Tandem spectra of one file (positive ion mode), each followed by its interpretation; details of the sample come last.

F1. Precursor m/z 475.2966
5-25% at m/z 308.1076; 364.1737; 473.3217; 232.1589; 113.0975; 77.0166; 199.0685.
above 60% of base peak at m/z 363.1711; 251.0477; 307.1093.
Tentative composition C28H44O4P+. Likely class: Organic phosphoric acids and derivatives. (p = 0.58). Elutes at 8.2 min.
Peaks:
  363.1711 C20H28O4P+
  307.1093 C16H20O4P+
  113.0975 C7H13O+
Chance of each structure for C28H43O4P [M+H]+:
  0.20 CC(C)(C)CC(C)(C)c1ccc(OP(=O)(O)Oc2ccc(C(C)(C)CC(C)(C)C)cc2)cc1
  0.06 bis(2,4-ditert-butylphenyl) hydrogen phosphate, CC(C)(C)c1ccc(OP(=O)(O)Oc2ccc(C(C)(C)C)cc2C(C)(C)C)c(C(C)(C)C)c1
  0.04 bis(4-tert-butylphenyl) 2-ethylhexyl phosphate, CCCCC(CC)COP(=O)(Oc1ccc(C(C)(C)C)cc1)Oc1ccc(C(C)(C)C)cc1
  0.70 not listed

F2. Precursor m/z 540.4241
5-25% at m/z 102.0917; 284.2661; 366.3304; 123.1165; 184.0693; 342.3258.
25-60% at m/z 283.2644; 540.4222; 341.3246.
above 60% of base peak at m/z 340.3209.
Ion C31H58NO6+, likely [M+H]+ of C31H57NO6; structure open. Likely class: Fatty Acyls. (p = 0.77). Elutes at 7.8 min.
Peaks:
  540.4222 C31H58NO6+ precursor
  340.3209 C21H42NO2+
  283.2644 C18H35O2+
  123.1165 C9H15+
  102.0917 C5H12NO+
Chance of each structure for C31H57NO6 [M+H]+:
  0.23 CCCCCCCCCCCCCCCC(=O)OCCN1C(C)(C)CC(OC(=O)CCC(=O)O)CC1(C)C (in silico)
  0.77 not listed

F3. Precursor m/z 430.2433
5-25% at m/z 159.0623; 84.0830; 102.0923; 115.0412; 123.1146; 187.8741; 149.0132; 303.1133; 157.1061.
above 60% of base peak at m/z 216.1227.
Tentative composition C21H36NO8+. Some main peaks are unassigned, so the spectrum may be mixed. Elutes at 3.7 min.

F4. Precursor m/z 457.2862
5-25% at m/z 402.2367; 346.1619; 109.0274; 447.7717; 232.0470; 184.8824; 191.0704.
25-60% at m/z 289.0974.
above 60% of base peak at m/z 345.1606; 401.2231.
Losses from the precursor: C4H8 to 401.2231. Elutes at 9.3 min.

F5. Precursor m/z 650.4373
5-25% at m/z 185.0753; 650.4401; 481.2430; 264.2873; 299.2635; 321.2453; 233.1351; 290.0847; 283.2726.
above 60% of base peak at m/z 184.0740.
A weak lead: PC 25:1;O, C33H64NO9P, [M+H]+. (p = 0.61). Elutes at 7.8 min.
Peaks:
  650.4401 C33H65NO9P+ precursor
  184.0740 C5H15NO4P+

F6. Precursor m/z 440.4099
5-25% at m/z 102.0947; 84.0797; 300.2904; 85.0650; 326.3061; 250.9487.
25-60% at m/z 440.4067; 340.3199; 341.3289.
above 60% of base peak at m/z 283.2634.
Tentative composition C27H54NO3+. (p = 0.72). Elutes at 7.7 min.
Peaks:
  440.4067 C27H54NO3+ precursor
  340.3199 C21H42NO2+
  326.3061 C20H40NO2+
  300.2904 C18H38NO2+
  283.2634 C18H35O2+
  85.0650 C5H9O+
  84.0797 C5H10N+

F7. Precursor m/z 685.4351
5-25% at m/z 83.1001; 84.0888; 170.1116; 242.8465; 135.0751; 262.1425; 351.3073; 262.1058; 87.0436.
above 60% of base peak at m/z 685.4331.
The ion is C42H63NaO4P+. Another ion of the same compound would help confirm this. Some main peaks are unassigned, so the spectrum may be mixed. Elutes at 9.7 min.

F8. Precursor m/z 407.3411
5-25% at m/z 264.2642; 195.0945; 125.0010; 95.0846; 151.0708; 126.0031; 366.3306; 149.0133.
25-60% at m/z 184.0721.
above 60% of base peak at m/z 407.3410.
Not annotated. Elutes at 8.7 min.

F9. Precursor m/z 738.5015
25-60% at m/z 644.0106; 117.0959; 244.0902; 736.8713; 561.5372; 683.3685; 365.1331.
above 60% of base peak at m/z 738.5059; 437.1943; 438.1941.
Tentative composition C41H73NO8P+. This scan alone may not settle the call. Elutes at 6.1 min.

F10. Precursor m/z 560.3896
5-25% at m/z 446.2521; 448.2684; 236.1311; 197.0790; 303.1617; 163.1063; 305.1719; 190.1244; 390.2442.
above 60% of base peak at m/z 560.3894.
Tentative composition C31H55NNaO6+. This scan alone may not settle the call. Elutes at 9.7 min.

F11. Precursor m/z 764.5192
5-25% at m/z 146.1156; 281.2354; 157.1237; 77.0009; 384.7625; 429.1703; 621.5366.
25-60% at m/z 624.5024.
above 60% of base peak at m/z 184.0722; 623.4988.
Tentative composition C43H75NO8P+. (p = 0.75). Elutes at 9.7 min.
Peaks:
  429.1703 C20H30O8P+
  184.0722 C5H15NO4P+
  157.1237 C9H17O2+

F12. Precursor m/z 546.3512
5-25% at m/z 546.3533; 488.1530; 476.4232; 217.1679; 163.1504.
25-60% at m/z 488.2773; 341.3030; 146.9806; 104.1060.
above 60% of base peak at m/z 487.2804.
A weak lead: LPC 18:0, C26H54NO7P, [M+Na]+. (p = 0.69). Elutes at 7.4 min.
Peaks:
  546.3533 C26H54NNaO7P+ precursor
  488.2773 C22H44NNaO7P+ (C4H10 lost)
  487.2804 C23H45NaO7P+ (C3H9N lost)
  341.3030 C21H41O3+
  146.9806 C2H5NaO4P+
  104.1060 C5H14NO+

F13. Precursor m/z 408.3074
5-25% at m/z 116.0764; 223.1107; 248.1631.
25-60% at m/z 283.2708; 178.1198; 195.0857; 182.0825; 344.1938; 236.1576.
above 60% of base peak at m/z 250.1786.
Tentative composition C24H42NO4+. This scan alone may not settle the call. Elutes at 9.0 min.

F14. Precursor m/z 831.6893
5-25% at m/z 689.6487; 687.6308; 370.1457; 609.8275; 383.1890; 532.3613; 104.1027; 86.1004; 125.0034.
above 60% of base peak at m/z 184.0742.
Tentative composition C47H96N2O7P+. Elutes at 7.6 min.

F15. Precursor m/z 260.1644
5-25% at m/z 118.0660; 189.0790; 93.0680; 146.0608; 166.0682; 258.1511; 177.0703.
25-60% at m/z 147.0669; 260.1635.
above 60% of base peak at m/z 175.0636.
Likely 2-heptyl-3-hydroxy-4(1H)-Quinolone, CCCCCCCc1nc2ccccc2c(O)c1O (C16H21NO2, [M+H]+). Likely class: Quinolines and derivatives. (p = 0.72). Elutes at 9.2 min.
Peaks:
  260.1635 C16H22NO2+ precursor
  146.0608 C9H8NO+
  118.0660 C8H8N+
Chance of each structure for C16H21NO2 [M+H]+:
  0.72 2-heptyl-3-hydroxy-4(1H)-Quinolone, CCCCCCCc1nc2ccccc2c(O)c1O
  0.28 not listed

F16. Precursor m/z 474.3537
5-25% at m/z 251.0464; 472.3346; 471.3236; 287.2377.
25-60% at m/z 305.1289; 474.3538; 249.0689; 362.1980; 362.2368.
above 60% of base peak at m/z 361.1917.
Tentative composition C29H48NO4+. This scan alone may not settle the call. Some main peaks are unassigned, so the spectrum may be mixed. Elutes at 9.8 min.

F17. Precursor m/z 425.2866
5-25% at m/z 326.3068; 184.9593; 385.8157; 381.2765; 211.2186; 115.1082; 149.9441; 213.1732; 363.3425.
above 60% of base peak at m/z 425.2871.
Tentative composition C22H42NaO6+. Another ion of the same compound would help confirm this. Elutes at 8.6 min.

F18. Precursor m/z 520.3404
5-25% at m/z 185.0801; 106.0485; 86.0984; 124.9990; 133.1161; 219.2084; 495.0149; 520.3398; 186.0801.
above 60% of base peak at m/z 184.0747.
A weak lead: LPC 18:2, C26H50NO7P, [M+H]+. (p = 0.58). Elutes at 6.4 min.
Peaks:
  520.3398 C26H51NO7P+ precursor
  124.9990 C2H6O4P+

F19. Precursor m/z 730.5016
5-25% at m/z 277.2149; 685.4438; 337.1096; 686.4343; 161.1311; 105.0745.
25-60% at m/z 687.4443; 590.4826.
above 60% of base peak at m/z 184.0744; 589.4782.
Tentative composition C39H73NO9P+. (p = 0.80). Elutes at 9.8 min.
Peaks:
  686.4343 C36H65NO9P+ (C3H8 lost)
  685.4438 C37H66O9P+ (C2H7N lost)
  277.2149 C18H29O2+

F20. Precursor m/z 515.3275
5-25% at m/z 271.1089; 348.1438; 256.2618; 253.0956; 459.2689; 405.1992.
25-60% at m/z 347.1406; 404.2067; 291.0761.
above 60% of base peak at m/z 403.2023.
Ion C31H48O4P+, likely [M+H]+ of C31H47O4P; structure open. (p = 0.81). Elutes at 9.6 min.
Peaks:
  459.2689 C27H40O4P+ (C4H8 lost)
  403.2023 C23H32O4P+
  347.1406 C19H24O4P+
  291.0761 C15H16O4P+
  271.1089 C13H20O4P+
Chance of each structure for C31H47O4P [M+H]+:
  0.06 CC(=O)CP(=O)(Oc1ccc(C(C)(C)C)cc1C(C)(C)C)Oc1ccc(C(C)(C)C)cc1C(C)(C)C (in silico)
  0.06 CC(C)(C)c1cc2c(c(C(C)(C)C)c1)OP(=O)(O)Oc1c(cc(C(C)(C)C)cc1C(C)(C)C)CCC2
  0.88 not listed

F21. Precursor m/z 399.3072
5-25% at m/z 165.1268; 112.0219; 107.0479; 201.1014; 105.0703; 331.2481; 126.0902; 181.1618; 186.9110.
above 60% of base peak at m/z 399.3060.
Fragments with one fitting formula: 105.0703 C8H9+. Elutes at 7.9 min.

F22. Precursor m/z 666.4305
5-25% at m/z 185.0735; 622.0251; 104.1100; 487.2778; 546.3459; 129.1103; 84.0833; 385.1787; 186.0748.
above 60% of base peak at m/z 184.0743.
Ion C33H65NO10P+, likely [M+H]+ of C33H64NO10P; structure open. This scan alone may not settle the call. (p = 0.78). Elutes at 7.4 min.

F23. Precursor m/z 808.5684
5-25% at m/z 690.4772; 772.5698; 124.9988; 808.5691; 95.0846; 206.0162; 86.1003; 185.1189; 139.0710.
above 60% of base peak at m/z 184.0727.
Ion C42H83NO11P+, likely [M+H]+ of C42H82NO11P; structure open. Likely class: Glycerophospholipids. (p = 0.77). Elutes at 7.8 min.
Peaks:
  808.5691 C42H83NO11P+ precursor
  185.1189 C10H17O3+
  184.0727 C5H15NO4P+
  124.9988 C2H6O4P+
  95.0846 C7H11+
Chance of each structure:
  0.38 CCCCCCCCCCCCCCCC(=O)OCC(COP(=O)([O-])OCC[N+](C)(C)C)OC(=O)CCCCCCCC1OOC(CCCCCCCC)O1 as [M+H]+
  0.10 CCCCCCCCCCCCCCCC(=O)OCC(COP(=O)(O)OCC[N+](C)(C)C)OC(=O)CCCCCCCC1OOOC1CCCCCCCC as [M]+
  0.52 not listed

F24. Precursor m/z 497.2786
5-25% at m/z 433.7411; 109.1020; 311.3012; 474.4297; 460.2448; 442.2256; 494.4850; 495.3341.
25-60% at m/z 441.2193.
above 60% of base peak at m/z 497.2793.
Tentative composition C28H43NaO4P+. Another ion of the same compound would help confirm this. Elutes at 8.3 min.

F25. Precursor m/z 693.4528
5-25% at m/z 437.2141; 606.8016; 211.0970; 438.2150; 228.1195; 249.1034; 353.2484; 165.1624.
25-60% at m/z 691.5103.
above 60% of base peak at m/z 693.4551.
Unassigned. Elutes at 9.6 min.

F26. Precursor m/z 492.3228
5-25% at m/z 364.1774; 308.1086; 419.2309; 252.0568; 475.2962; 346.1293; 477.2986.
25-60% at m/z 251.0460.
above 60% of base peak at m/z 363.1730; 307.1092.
Tentative composition C30H42N3O3+. This scan alone may not settle the call. (p = 0.75). Elutes at 8.2 min.
Peaks:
  475.2962 C30H39N2O3+ (NH3 lost)
  419.2309 C26H31N2O3+ (C4H11N lost)
  363.1730 C22H23N2O3+
  307.1092 C18H15N2O3+

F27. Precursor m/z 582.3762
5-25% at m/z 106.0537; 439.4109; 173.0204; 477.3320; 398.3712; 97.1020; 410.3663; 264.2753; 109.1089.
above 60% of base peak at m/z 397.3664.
Tentative composition C28H57NO9P+. Likely class: Glycerophospholipids. (p = 0.83). Elutes at 8.8 min.
Peaks:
  477.3320 C25H50O6P+
  397.3664 C25H49O3+
  173.0204 C3H10O6P+
  97.1020 C7H13+

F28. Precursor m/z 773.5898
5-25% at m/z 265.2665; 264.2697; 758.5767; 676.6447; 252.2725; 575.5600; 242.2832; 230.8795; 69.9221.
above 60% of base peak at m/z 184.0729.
No annotation. Elutes at 8.8 min.

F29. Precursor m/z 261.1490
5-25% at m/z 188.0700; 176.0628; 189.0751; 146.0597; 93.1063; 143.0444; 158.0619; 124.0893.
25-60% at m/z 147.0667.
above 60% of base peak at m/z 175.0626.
Tentative composition C16H21O3+. Some main peaks are unassigned, so the spectrum may be mixed. Elutes at 9.8 min.

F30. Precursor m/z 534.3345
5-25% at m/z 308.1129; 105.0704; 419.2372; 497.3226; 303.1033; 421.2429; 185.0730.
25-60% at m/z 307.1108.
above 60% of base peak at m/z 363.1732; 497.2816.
Ion C30H49NO5P+, likely [M+NH4]+ of C30H45O5P; structure open. This scan alone may not settle the call. (p = 0.87). Elutes at 8.3 min.
Peaks:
  363.1732 C20H28O4P+
  307.1108 C16H20O4P+
  105.0704 C8H9+
Chance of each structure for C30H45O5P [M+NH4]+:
  0.18 CC(=O)OP(=O)(Oc1ccc(C(C)(C)C)cc1C(C)(C)C)Oc1ccc(C(C)(C)C)cc1C(C)(C)C (in silico)
  0.82 not listed

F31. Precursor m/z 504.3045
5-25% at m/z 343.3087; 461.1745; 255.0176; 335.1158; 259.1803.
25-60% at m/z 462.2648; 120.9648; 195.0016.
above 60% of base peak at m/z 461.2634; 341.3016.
Probably LPE 18:0, C23H48NO7P, as [M+Na]+. Elutes at 7.4 min.

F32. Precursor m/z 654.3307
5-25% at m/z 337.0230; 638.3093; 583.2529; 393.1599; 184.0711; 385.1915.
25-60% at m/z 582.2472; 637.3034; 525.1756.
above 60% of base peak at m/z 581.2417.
Tentative composition C33H54NO8P2+. The call may need more than this one scan. (p = 0.63). Elutes at 8.7 min.
Peaks:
  637.3034 C33H51O8P2+ (NH3 lost)
  581.2417 C29H43O8P2+ (C4H11N lost)
  393.1599 C17H31O6P2+
Chance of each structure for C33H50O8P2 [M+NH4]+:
  0.30 CC(C)(C)c1ccc(OP2(=O)OCC3(CO2)COP(=O)(Oc2ccc(C(C)(C)C)cc2C(C)(C)C)OC3)c(C(C)(C)C)c1
  0.70 not listed

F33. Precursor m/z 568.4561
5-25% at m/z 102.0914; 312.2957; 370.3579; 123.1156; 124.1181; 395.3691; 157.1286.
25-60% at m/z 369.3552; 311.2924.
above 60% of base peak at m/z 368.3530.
Ion C33H62NO6+, likely [M+H]+ of C33H61NO6; structure open. This scan alone may not settle the call. (p = 0.82). Elutes at 8.5 min.
Peaks:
  368.3530 C23H46NO2+
  311.2924 C20H39O2+
  123.1156 C9H15+
  102.0914 C5H12NO+
Chance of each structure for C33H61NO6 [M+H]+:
  0.18 CCCCCCCCCCCCCCCCCC(=O)OCCN1C(C)(C)CC(OC(=O)CCC(=O)O)CC1(C)C (in silico)
  0.82 not listed

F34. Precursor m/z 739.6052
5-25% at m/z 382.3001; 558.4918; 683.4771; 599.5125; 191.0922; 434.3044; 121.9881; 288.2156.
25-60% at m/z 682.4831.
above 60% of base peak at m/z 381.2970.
The ion is C42H84NaO8+. This scan alone may not settle the call. (p = 0.92). Elutes at 9.2 min.
Peaks:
  191.0922 C8H15O5+

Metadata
Mass spectrometer: maXis
Study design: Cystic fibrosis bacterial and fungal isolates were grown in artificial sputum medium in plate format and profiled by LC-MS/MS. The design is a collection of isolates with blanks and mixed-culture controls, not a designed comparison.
Run type: blank
Study: CF Strains ASM Media
Keywords: Cystic Fibrosis, isolates, pathogen
Repository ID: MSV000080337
